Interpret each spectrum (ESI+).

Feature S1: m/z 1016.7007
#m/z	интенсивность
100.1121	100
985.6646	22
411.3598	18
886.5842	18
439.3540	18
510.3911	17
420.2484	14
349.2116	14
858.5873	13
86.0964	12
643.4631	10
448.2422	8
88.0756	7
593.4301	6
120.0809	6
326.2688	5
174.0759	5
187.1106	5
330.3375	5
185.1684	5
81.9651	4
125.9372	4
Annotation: Low-mass fragments fit 120.0809 C8H10N+, 100.1121 C6H14N+, 88.0756 C4H10NO+, 86.0964 C5H12N+. Observed at 502 s.

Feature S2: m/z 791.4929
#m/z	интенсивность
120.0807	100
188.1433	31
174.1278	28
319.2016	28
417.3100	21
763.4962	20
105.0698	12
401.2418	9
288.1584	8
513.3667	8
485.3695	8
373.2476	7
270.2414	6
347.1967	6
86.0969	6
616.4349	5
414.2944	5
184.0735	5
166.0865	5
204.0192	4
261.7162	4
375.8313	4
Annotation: Neutral losses: CO to 763.4962. Low-mass fragments fit 174.1278 C12H16N+, 120.0807 C8H10N+, 105.0698 C8H9+, 86.0969 C5H12N+. Possible markers: 120.0807 (phenylalanine immonium). Observed at 496 s.

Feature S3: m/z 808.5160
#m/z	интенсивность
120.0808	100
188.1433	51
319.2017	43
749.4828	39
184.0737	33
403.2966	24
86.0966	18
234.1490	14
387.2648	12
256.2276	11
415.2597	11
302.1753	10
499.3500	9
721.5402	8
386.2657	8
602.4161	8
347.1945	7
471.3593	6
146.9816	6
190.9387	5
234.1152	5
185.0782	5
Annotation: Low-mass fragments fit 120.0808 C8H10N+, 86.0966 C5H12N+. Possible markers: 120.0808 (phenylalanine immonium). Observed at 469 s.

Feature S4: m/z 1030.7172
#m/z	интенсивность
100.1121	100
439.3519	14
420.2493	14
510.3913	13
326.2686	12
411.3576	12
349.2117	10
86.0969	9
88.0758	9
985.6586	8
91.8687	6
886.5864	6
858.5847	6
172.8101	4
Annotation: Low-mass fragments fit 100.1121 C6H14N+, 88.0758 C4H10NO+, 86.0969 C5H12N+. Observed at 504 s.

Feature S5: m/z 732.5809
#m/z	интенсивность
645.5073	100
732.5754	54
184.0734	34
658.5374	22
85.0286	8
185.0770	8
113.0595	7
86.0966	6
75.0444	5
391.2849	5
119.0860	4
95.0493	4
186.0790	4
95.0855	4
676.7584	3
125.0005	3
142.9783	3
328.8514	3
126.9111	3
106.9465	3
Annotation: Low-mass fragments fit 113.0595 C6H9O2+, 86.0966 C5H12N+, 85.0286 C4H5O2+, 75.0444 C3H7O2+. Observed at 473 s.

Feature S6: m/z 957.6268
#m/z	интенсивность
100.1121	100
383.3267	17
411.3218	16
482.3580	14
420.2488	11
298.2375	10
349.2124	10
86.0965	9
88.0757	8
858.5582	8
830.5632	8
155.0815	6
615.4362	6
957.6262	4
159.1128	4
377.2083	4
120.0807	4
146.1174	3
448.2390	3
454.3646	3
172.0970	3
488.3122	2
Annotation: C51H85N6O11+; most likely C51H84N6O11 as [M+H]+. No structure assigned. (p = 0.86). Observed at 460 s.
Annotated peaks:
957.6262 C51H85N6O11+ precursor
858.5582 C46H76N5O10+
830.5632 C45H76N5O9+
615.4362 C36H59N2O6+
420.2488 C22H34N3O5+
411.3218 C23H43N2O4+
383.3267 C22H43N2O3+
349.2124 C19H29N2O4+
298.2375 C17H32NO3+
159.1128 C7H15N2O2+
155.0815 C7H11N2O2+
100.1121 C6H14N+
88.0757 C4H10NO+
86.0965 C5H12N+

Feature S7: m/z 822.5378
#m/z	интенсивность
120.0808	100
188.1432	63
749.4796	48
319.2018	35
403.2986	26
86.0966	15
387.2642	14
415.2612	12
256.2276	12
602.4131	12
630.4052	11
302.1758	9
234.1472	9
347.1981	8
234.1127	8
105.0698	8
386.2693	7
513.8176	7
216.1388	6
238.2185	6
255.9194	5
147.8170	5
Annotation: Low-mass fragments fit 120.0808 C8H10N+, 105.0698 C8H9+, 86.0966 C5H12N+. Possible markers: 120.0808 (phenylalanine immonium), 86.0966 (leucine or isoleucine immonium). Observed at 468 s.

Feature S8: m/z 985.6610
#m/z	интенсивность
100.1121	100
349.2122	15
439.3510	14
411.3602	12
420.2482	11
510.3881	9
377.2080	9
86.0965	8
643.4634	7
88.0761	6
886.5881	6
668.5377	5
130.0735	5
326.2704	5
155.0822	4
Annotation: [M+H]+ of C53H88N6O11; a weak lead is CCCCCCCCCCC1OC(=O)C(CC(C)C)N(C)C(=O)C(C(C)C)NC(=O)C(Cc2ccccc2)NC(=O)C(C(C)CC)OC(=O)C(C(C)OC)NC(=O)C(C)NC(=O)C(CC(C)C)NC1=O or something close to it. Likely class: Peptidomimetics. (p = 0.51). Observed at 500 s.
Annotated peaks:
886.5881 C48H80N5O10+
668.5377 C41H70N3O4+
643.4634 C33H63N4O8+
439.3510 C23H45N5O3+•
411.3602 C27H45N3+•
349.2122 C19H29N2O4+
155.0822 C7H11N2O2+
100.1121 C6H14N+
88.0761 C4H10NO+
86.0965 C5H12N+
Ranked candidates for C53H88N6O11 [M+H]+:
CCCCCCCCCCC1OC(=O)C(CC(C)C)N(C)C(=O)C(C(C)C)NC(=O)C(Cc2ccccc2)NC(=O)C(C(C)CC)OC(=O)C(C(C)OC)NC(=O)C(C)NC(=O)C(CC(C)C)NC1=O, p=19%
something else, p=81%

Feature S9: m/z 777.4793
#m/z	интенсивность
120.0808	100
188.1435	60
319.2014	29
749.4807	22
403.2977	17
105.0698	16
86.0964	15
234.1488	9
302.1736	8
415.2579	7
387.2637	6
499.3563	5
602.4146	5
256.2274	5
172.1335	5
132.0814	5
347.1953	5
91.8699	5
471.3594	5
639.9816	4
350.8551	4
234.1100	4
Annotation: C44H65N4O8+; most likely C44H64N4O8 as [M+H]+. No structure assigned. Likely class: Peptidomimetics. (p = 0.81). Observed at 460 s.
Annotated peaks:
602.4146 C34H56N3O6+
499.3563 C35H47O2+
471.3594 C29H47N2O3+
415.2579 C24H35N2O4+
403.2977 C27H37N3+•
387.2637 C23H35N2O3+
319.2014 C18H27N2O3+
256.2274 C15H30NO2+
234.1488 C14H20NO2+
188.1435 C13H18N+
172.1335 C9H18NO2+
132.0814 C9H10N+
120.0808 C8H10N+
105.0698 C8H9+
86.0964 C5H12N+

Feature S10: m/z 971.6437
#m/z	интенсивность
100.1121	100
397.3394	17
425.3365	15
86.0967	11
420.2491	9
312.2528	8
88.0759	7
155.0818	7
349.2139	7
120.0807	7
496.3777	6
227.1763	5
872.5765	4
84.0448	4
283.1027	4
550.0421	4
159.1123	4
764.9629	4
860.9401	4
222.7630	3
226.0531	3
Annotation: Low-mass fragments fit 155.0818 C7H11N2O2+, 120.0807 C8H10N+, 100.1121 C6H14N+, 88.0759 C4H10NO+, 86.0967 C5H12N+. Observed at 480 s.

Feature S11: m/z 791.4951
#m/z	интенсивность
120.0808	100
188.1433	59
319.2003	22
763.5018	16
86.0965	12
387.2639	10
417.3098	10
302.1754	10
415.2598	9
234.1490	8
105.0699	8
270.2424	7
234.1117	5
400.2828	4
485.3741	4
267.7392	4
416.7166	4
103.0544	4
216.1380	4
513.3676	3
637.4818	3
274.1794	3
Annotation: Best ion formula, uncertain: C45H67N4O8+. (p = 0.61). Observed at 492 s.
Annotated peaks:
763.5018 C44H67N4O7+
485.3741 C30H49N2O3+
415.2598 C24H35N2O4+
387.2639 C23H35N2O3+
302.1754 C18H24NO3+
270.2424 C16H32NO2+
234.1490 C14H20NO2+
188.1433 C13H18N+
120.0808 C8H10N+
105.0699 C8H9+
86.0965 C5H12N+

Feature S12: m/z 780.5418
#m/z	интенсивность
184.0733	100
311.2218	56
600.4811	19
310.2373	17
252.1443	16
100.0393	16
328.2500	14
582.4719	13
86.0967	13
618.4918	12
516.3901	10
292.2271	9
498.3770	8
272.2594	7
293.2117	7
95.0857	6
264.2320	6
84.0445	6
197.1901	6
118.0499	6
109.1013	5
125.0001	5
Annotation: Low-mass fragments fit 118.0499 C4H8NO3+, 109.1013 C8H13+, 100.0393 C4H6NO2+, 95.0857 C7H11+, 86.0967 C5H12N+, 84.0445 C4H6NO+. Observed at 471 s.

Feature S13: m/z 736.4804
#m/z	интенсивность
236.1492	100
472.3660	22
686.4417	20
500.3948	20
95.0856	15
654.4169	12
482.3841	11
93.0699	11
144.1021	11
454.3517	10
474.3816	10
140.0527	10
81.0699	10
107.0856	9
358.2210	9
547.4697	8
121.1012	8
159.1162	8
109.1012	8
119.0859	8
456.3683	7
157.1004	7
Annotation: Low-mass fragments fit 144.1021 C7H14NO2+, 121.1012 C9H13+, 119.0859 C9H11+, 109.1012 C8H13+, 107.0856 C8H11+, 95.0856 C7H11+, 93.0699 C7H9+, 81.0699 C6H9+. Observed at 495 s.

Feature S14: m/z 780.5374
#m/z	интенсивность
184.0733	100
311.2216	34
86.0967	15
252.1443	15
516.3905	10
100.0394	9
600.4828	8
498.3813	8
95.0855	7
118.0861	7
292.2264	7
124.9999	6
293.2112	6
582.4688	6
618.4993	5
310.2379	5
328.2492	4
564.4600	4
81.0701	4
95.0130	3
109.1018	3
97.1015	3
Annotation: Low-mass fragments fit 118.0861 C5H12NO2+, 100.0394 C4H6NO2+, 95.0855 C7H11+, 86.0967 C5H12N+. Observed at 472 s.

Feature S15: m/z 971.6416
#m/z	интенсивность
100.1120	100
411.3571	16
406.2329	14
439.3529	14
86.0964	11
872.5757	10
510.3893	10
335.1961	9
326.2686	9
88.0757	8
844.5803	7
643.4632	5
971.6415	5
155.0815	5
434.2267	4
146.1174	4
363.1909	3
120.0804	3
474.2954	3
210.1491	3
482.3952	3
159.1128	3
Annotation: Low-mass fragments fit 100.1120 C6H14N+, 88.0757 C4H10NO+, 86.0964 C5H12N+. Observed at 490 s.

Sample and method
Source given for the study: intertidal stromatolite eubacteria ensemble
MS platform: Q Exactive
Preparation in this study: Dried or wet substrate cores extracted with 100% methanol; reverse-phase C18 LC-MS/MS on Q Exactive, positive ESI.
Setting: Middle of pool
Material: stromatolite substrate core
Core depth: top
Extract: methanol (100%)
Time: day 1
Method: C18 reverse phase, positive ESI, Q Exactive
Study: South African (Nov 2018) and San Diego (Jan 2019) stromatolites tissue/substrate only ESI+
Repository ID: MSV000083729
